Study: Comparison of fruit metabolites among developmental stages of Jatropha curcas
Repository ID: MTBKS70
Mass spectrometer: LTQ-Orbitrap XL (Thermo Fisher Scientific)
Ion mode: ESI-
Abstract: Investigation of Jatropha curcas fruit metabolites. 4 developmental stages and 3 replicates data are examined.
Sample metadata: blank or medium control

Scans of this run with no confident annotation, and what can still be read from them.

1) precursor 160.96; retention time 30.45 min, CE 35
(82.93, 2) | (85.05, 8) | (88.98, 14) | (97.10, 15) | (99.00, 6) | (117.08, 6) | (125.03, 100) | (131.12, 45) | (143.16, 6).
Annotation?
Best ion formula, uncertain: C6H3Cl2O-. May be an in-source fragment.

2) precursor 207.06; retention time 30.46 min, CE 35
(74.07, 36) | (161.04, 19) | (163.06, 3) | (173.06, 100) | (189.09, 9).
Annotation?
Best ion formula, uncertain: C10H11N2OS-. May be an in-source fragment.

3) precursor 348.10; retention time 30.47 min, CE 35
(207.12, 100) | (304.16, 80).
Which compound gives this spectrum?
Best ion formula, uncertain: C16H18N3O4S-. A better scan would help confirm this.

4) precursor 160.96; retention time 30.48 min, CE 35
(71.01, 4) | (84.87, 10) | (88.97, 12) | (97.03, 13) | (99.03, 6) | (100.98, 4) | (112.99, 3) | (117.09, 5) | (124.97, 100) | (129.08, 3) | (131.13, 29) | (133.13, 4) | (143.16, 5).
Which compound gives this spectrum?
Best ion formula, uncertain: C6H3Cl2O-. May be an in-source fragment.

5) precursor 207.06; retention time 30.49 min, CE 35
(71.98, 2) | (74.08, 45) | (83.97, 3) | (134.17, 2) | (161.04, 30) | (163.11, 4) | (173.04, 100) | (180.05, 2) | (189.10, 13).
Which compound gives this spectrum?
Best ion formula, uncertain: C10H11N2OS-. May be an in-source fragment.

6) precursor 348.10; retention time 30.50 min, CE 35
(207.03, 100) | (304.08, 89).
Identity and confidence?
Tentatively Ampicillin, CC1(C)SC2C(NC(=O)C(N)c3ccccc3)C(=O)N2C1C(=O)O or a related isomer (C16H19N3O4S, [M-H]-). A better scan would help confirm this.
Chance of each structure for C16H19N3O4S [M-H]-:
- Ampicillin, CC1(C)SC2C(NC(=O)C(N)c3ccccc3)C(=O)N2C1C(=O)O, p=68%
- Penicillin T, CC1(C)SC2C(NC(=O)Cc3ccc(N)cc3)C(=O)N2C1C(=O)O, p=3%
- not listed, p=29%

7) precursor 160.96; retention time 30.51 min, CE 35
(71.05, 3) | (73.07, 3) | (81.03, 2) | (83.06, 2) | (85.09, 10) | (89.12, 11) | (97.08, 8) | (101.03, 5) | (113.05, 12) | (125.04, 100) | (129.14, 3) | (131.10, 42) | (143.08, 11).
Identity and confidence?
Best ion formula, uncertain: C6H3Cl2O-. May be an in-source fragment.

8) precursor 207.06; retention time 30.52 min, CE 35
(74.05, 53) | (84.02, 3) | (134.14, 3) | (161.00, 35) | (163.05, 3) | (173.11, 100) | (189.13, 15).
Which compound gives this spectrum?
Best ion formula, uncertain: C10H11N2OS-. May be an in-source fragment.

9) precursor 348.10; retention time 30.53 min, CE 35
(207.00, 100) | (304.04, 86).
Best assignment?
Best ion formula, uncertain: C16H18N3O4S-. A better scan would help confirm this.

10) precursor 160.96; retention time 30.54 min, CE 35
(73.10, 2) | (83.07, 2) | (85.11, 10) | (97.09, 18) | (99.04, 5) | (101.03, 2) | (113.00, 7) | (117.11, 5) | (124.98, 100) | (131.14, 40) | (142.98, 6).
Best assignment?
Best ion formula, uncertain: C6H3Cl2O-. May be an in-source fragment.

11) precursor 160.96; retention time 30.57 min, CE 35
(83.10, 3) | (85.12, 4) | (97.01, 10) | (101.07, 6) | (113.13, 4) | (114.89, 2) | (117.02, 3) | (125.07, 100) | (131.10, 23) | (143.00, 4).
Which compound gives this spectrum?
Best ion formula, uncertain: C6H3Cl2O-. May be an in-source fragment.

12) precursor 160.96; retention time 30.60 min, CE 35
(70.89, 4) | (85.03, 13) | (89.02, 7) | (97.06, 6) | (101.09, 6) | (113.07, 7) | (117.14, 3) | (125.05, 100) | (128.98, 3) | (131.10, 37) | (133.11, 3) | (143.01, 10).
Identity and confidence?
Best ion formula, uncertain: C6H3Cl2O-. May be an in-source fragment.

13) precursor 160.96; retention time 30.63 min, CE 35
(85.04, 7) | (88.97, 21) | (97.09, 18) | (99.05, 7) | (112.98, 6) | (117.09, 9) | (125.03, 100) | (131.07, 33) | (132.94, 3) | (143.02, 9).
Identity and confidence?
Ion formula C6H3Cl2O-; adduct and structure open. May be an in-source fragment.

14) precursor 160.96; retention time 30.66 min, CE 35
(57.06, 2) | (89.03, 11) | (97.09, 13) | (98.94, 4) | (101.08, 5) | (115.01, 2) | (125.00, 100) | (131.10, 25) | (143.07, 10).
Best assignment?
Ion formula C6H3Cl2O-; adduct and structure open. May be an in-source fragment.

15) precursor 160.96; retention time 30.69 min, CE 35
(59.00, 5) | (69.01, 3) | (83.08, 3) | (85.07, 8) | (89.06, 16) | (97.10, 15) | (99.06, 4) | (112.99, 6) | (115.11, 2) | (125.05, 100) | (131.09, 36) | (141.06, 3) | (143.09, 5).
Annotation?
Best ion formula, uncertain: C6H3Cl2O-. May be an in-source fragment.

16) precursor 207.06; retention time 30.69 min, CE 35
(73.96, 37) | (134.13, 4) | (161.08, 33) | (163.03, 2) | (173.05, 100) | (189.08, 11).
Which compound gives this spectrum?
Best ion formula, uncertain: C10H11N2OS-. May be an in-source fragment.

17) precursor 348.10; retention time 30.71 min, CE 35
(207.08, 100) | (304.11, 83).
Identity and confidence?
Tentatively Ampicillin, CC1(C)SC2C(NC(=O)C(N)c3ccccc3)C(=O)N2C1C(=O)O or a related isomer (C16H19N3O4S, [M-H]-). A better scan would help confirm this.
Chance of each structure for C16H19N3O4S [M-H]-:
- Ampicillin, CC1(C)SC2C(NC(=O)C(N)c3ccccc3)C(=O)N2C1C(=O)O, p=68%
- Penicillin T, CC1(C)SC2C(NC(=O)Cc3ccc(N)cc3)C(=O)N2C1C(=O)O, p=3%
- not listed, p=29%

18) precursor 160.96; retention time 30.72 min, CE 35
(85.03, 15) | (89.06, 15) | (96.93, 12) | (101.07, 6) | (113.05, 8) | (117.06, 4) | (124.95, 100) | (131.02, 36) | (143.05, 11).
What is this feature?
Best ion formula, uncertain: C6H3Cl2O-. May be an in-source fragment.

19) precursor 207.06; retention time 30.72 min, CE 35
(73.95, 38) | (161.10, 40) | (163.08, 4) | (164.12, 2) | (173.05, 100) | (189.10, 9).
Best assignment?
Best ion formula, uncertain: C10H11N2OS-. May be an in-source fragment.
